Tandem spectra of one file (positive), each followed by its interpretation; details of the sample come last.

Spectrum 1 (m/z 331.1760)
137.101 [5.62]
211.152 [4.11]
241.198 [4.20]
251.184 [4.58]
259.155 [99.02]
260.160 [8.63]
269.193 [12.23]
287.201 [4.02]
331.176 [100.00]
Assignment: Candidate ion formulas, none certain: C20H27O2S+ (score 0.23, explains 75%). Observed at 3.8 min.

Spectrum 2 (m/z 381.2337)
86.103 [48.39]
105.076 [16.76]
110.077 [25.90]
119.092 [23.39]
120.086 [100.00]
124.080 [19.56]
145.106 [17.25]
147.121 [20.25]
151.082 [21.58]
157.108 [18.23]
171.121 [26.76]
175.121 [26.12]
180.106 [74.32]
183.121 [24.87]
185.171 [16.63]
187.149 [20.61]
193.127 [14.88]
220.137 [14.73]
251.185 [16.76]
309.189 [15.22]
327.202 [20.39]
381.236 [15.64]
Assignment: Mass differences fit 3 H2O to 327.202. Observed at 3.8 min.

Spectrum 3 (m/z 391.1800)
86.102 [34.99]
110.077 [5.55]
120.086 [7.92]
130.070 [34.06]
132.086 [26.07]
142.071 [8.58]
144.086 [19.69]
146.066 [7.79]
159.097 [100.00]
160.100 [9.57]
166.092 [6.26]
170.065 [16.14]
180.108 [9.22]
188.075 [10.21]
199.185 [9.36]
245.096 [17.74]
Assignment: Likely H-trp-trp-oh, NC(Cc1c[nH]c2ccccc12)C(=O)NC(Cc1c[nH]c2ccccc12)C(=O)O or a close isomer (C22H22N4O3, [M+H]+). Much of the strong signal is not assigned to this ion. Observed at 3.8 min.

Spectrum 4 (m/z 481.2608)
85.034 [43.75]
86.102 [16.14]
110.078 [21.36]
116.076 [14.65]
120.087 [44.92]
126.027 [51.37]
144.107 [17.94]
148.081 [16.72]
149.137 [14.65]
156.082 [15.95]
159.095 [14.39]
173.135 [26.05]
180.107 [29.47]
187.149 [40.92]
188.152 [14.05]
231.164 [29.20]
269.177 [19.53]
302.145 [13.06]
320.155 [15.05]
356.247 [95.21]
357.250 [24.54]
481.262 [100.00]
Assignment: Likely formula C21H40N2O8S ([M+H]+, ion C21H41N2O8S+). Likely class: Fatty Acyls. A better scan would help confirm this. Estimated probability 0.88. Observed at 3.8 min.
Chance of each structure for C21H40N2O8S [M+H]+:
C[N+](C)(C)CC(CC(=O)[O-])OC(=O)CCCCCCCCCCC(=O)NCCS(=O)(=O)O (in silico) 0.18
something else 0.82
Annotated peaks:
148.081 C6H14NOS+
156.082 C11H10N+
159.095 C7H15N2S+
173.135 C13H17+
180.107 C7H18NO2S+
187.149 C14H19+
269.177 C15H25O4+
302.145 C14H24NO4S+
320.155 C14H26NO5S+
356.247 C19H34NO5+
481.262 precursor

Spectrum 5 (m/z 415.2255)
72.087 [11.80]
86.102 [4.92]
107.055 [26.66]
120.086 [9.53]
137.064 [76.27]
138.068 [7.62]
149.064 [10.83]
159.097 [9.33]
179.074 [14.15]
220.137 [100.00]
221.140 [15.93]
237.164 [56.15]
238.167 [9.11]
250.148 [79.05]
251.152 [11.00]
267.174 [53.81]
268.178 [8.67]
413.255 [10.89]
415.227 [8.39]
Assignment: The ion is C23H31N2O5+. A better scan would help confirm this. Much of the strong signal is not assigned to this ion. Observed at 3.9 min.

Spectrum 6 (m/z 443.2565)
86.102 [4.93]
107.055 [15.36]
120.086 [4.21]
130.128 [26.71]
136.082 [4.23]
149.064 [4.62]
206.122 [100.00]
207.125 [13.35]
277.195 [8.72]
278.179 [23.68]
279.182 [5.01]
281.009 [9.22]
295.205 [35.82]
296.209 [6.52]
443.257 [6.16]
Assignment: Tentative composition C25H35N2O5+. A better scan would help confirm this. Much of the strong signal is not assigned to this ion. Observed at 3.9 min.

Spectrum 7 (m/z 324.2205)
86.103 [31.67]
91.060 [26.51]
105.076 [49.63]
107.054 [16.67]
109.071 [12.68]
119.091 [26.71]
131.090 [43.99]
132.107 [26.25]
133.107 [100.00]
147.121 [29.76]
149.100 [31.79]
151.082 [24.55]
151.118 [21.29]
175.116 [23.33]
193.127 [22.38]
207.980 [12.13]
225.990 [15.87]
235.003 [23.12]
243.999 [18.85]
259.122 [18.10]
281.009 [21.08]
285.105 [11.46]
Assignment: Tentative composition C18H30NO4+. Much of the strong signal is not assigned to this ion. Observed at 3.9 min.

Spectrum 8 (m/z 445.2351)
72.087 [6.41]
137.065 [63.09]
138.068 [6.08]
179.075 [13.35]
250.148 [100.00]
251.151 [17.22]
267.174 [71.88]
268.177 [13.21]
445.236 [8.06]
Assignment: Tentatively JBIR-94, COc1cc(CCC(=O)NCCCCNC(=O)CCc2ccc(O)c(OC)c2)ccc1O (C24H32N2O6, [M+H]+). Likely class: Phenols. Estimated probability 0.67. Observed at 3.9 min.
Chance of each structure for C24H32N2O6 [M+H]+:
JBIR-94, COc1cc(CCC(=O)NCCCCNC(=O)CCc2ccc(O)c(OC)c2)ccc1O 0.67
something else 0.33

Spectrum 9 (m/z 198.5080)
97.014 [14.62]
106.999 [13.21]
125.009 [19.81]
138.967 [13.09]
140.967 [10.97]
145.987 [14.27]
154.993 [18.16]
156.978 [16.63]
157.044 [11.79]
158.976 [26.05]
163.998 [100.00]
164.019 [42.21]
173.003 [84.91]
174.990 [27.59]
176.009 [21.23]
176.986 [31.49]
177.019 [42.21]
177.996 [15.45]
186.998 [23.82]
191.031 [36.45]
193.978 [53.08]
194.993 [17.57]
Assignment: Reads as inorganic or metal-containing ion. A better scan would help confirm this. Estimated probability 0.70. Observed at 3.9 min.

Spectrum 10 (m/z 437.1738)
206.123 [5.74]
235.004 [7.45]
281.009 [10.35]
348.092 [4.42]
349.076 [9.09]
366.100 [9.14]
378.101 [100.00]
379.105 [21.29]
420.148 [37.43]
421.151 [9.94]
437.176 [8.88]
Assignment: Mass differences fit NH3 to 420.148, C3H9N to 378.101. Candidate ion formulas, none certain: C24H25N2O6+ (score 0.56, explains 75%). Assuming C24H25N2O6+: assigned ions: 420.148 C24H22NO6+, 378.101 C21H16NO6+, 366.100 C20H16NO6+, 349.076 C20H13O6+. Observed at 4.0 min.

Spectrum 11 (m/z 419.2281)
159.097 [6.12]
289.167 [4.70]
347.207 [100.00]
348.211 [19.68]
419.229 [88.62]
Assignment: Likely formula C18H36O9 ([M+Na]+, ion C18H36NaO9+). Likely class: Carboxylic acids and derivatives. Estimated probability 0.87. Observed at 4.0 min.
Chance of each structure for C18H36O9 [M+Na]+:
CCCOCCOCCOCCOCCOCCOCCOCCC(=O)O 0.06
O=C(O)CCOCCCOCCCOCCCOCCCOCC(O)CO (in silico) 0.04
CC(C)OCCOCCOCCOCCOCCOCCOCCC(=O)O 0.04
COCCOCCOCCOCCOCCCOCCCOCCC(=O)O (in silico) 0.03
something else 0.83
Annotated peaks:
289.167 C14H25O6+
419.229 precursor

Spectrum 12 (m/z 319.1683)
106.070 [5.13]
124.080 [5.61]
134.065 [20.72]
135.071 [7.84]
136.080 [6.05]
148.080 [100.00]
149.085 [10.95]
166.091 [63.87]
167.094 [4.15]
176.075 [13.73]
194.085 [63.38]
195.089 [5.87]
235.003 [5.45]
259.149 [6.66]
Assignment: Tentative composition C17H23N2O4+. A better scan would help confirm this. Much of the strong signal is not assigned to this ion. Observed at 4.0 min.

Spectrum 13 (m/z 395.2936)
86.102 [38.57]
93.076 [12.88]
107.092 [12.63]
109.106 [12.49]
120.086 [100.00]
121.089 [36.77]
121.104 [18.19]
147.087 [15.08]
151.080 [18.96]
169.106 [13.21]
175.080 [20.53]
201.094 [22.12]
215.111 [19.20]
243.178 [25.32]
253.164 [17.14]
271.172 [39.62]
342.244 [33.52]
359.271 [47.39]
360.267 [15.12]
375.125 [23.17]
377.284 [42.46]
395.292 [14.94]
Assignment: Likely formula C22H38N2O4 ([M+H]+, ion C22H39N2O4+). Much of the strong signal is not assigned to this ion. Observed at 4.0 min.

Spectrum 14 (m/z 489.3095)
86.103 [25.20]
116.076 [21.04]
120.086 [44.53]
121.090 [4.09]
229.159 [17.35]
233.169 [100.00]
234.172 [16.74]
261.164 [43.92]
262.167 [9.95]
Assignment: Likely formula C26H40N4O5 ([M+H]+, ion C26H41N4O5+). Much of the strong signal is not assigned to this ion. Observed at 4.1 min.

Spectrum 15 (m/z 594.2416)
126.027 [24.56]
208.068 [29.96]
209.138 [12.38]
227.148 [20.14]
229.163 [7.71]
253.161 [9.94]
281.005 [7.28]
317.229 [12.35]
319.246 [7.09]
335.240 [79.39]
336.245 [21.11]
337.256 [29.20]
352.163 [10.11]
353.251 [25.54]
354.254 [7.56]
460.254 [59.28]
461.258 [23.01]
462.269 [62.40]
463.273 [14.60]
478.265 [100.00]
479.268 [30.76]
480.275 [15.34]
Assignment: Tentative composition C26H44NO10S2+. Likely class: Steroids and steroid derivatives. Estimated probability 0.64. Observed at 4.1 min.
Chance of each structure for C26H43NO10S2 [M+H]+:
CC(CCC(=O)NCCS(=O)(=O)O)C1CCC2C3C(O)C=C4CC(OS(=O)(=O)O)CCC4(C)C3CC(O)C12C 0.30
something else 0.70
Annotated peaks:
227.148 C13H23OS+
229.163 C13H25OS+

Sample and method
Source: Mus musculus
Mass spectrometer: impact
Preparation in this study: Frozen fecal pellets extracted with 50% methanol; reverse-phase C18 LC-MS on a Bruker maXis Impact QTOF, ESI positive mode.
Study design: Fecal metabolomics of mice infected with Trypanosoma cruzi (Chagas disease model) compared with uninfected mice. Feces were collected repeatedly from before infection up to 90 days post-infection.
Method: LC-MS C18 positive ESI, maXis Impact
Extract: 50% methanol
Treatment: uninfected control
Latitude and longitude as deposited: 32.84 N, 117.26 W
Material: feces
Time: day 14 post-infection
Health: healthy
Infection phase: post
